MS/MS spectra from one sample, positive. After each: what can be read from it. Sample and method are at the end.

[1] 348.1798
72.044,21.2 [C3H6NO+] 114.055,10.4 [C5H8NO2+] 133.101,8.6 [C10H13+] 136.061,8.7 142.050,23.5 [C6H8NO3+]
158.044,7.2 [C6H8NO4+] 163.072,36.3 207.098,10.4 217.122,9.2 [C14H17O2+] 225.109,11.8
233.117,16.0 [C14H17O3+] 288.122,26.8 [C16H18NO4+ (loss of C3H8O)] 330.169,41.7 [C19H24NO4+ (loss of H2O)] 348.179,100.0 [C19H26NO5+ (precursor)]
Assignment: Likely formula C19H25NO5 ([M+H]+, ion C19H26NO5+). RT 207 s.

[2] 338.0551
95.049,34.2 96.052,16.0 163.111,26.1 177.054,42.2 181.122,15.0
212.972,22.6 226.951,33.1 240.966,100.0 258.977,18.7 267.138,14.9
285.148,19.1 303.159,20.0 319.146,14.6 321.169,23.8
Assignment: Likely inorganic or metal-containing ion. A better scan would help confirm this. RT 224 s.

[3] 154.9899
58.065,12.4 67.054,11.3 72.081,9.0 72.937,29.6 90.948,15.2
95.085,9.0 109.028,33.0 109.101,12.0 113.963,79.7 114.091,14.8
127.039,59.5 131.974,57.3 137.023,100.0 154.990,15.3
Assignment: Reads as iron adduct ion (FeC4H7N2O+). RT 228 s.

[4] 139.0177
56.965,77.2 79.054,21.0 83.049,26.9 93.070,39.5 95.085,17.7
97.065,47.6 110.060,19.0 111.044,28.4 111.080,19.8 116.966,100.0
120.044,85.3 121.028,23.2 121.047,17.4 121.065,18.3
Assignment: Reads as calcium adduct ion (CaC4H7N2O+). A better scan would help confirm this. RT 227 s.

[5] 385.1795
261.106,100.0 [C8H15N5O5+•] 262.109,6.8 323.143,21.4 [C11H20N6NaO4+ (loss of C2H6O2)] 324.146,1.8 337.158,40.2 [C12H22N6NaO4+ (loss of CH4O2)]
338.161,3.4
Assignment: Tentative composition C13H26N6NaO6+. RT 203 s.
Possible structures for C13H26N6O6 [M+Na]+ (probability): COCN(COC)c1nc(N(CO)CO)nc(N(COC)COC)n1 (32%); COCN(CO)c1nc(N(CO)COC)nc(N(COC)COC)n1 (12%); not listed (56%)

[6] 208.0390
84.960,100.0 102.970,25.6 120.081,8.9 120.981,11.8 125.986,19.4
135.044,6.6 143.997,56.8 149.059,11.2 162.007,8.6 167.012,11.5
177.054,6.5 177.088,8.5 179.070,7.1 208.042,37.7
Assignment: Reads as calcium adduct ion (CaC7H10N3O2+). RT 218 s.

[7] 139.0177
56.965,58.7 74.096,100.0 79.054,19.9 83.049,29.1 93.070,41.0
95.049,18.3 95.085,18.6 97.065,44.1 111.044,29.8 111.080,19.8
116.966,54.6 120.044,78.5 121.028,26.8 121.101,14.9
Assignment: Not annotated. RT 216 s.

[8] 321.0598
163.111,10.0 203.070,6.9 [C12H11O3+] 204.078,7.9 229.049,6.4 [C13H9O4+ (loss of C2H4O4)] 231.065,100.0 [C13H11O4+ (loss of C2H2O4)]
232.068,6.5 233.080,6.9 [C13H13O4+ (loss of C2O4)] 257.044,6.3 [C14H9O5+ (loss of CH2O2 + H2O)] 275.055,7.1 [C14H11O6+ (loss of CH2O2)] 277.070,41.4 [C14H13O6+ (loss of CO2)]
285.148,8.8 303.049,35.0 [C15H11O7+ (loss of H2O)] 303.158,12.4 321.060,43.8 [C15H13O8+ (precursor)]
Assignment: [M+H]+ of C15H12O8; a weak lead is alternarian acid, COc1cc(O)c(C(=O)O)c(-c2c(C)cc(C(=O)O)oc2=O)c1 or something close to it. RT 227 s.
Possible structures for C15H12O8 [M+H]+ (probability): alternarian acid, COc1cc(O)c(C(=O)O)c(-c2c(C)cc(C(=O)O)oc2=O)c1 (10%); Alternatain B, COc1cc(O)c(C(=O)O)c(-c2cc(=O)oc(C(=O)O)c2C)c1 (5%); not listed (85%)

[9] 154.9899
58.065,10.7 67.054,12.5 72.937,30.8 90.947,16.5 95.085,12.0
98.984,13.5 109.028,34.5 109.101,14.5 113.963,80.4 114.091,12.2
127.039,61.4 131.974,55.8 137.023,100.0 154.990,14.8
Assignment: Reads as iron adduct ion (FeC4H7N2O+). RT 209 s.

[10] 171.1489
55.054,3.4 [C4H7+] 57.070,3.4 [C4H9+] 72.044,31.4 [C3H6NO+ (loss of C6H13N)] 83.085,9.2 [C6H11+ (loss of C3H8N2O)] 89.071,58.9 [C3H9N2O+ (loss of C6H10)]
107.950,3.6 109.101,4.5 [C8H13+ (loss of CH6N2O)] 125.059,4.2 125.961,5.0 130.966,9.1
148.018,7.6 148.977,27.3 153.091,3.5 171.149,100.0 [C9H19N2O+ (precursor)]
Assignment: Tentatively 3-Cyclohexyl-1,1-dimethylurea, CN(C)C(=O)NC1CCCCC1 (C9H18N2O, [M+H]+). RT 218 s.
Possible structures for C9H18N2O [M+H]+ (probability): 3-Cyclohexyl-1,1-dimethylurea, CN(C)C(=O)NC1CCCCC1 (52%); not listed (48%)

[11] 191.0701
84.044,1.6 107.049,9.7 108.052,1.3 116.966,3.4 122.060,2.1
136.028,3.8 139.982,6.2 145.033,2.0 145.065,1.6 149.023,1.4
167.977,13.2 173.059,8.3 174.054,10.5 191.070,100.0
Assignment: Tentative composition C11H11O3+. A better scan would help confirm this. RT 198 s.

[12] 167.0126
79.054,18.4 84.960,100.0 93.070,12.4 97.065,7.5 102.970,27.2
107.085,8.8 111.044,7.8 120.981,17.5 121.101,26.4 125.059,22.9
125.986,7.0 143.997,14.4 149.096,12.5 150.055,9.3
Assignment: Likely inorganic or metal-containing ion. A better scan would help confirm this. RT 216 s.

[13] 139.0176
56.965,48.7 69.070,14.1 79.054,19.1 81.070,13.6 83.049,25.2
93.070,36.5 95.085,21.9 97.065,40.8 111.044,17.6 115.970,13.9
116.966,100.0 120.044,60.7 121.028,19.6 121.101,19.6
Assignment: Unknown. RT 200 s.

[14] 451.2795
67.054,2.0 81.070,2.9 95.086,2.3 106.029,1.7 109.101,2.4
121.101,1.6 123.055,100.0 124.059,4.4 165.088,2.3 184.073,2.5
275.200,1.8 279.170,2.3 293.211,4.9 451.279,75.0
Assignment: Fragments with one fitting formula: 123.055 C6H7N2O+. Tentative formulas, best first: C24H39N2O6+, score 0.33. RT 228 s.

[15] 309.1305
81.070,40.6 [C6H9+] 95.085,7.0 [C7H11+] 99.080,71.0 [C6H11O+] 123.044,26.7 [C7H7O2+] 123.080,7.5 [C8H11O+]
141.091,8.5 [C8H13O2+] 167.034,11.5 [C8H7O4+] 169.049,17.7 [C8H9O4+] 195.028,8.5 259.085,9.2
269.069,10.2 286.086,8.0 287.079,16.4 309.130,100.0 [C14H22NaO6+ (precursor)]
Assignment: Likely formula C14H22O6 ([M+Na]+, ion C14H22NaO6+). A better scan would help confirm this. RT 202 s.

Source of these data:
Mass spectrometer: Q Exactive
Extract: ethyl acetate
Method: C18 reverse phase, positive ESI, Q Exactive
Material: fungal culture extract
Run type: medium control
Time: 3 weeks
Dataset: Chemical and Genetic Fungal Diversity
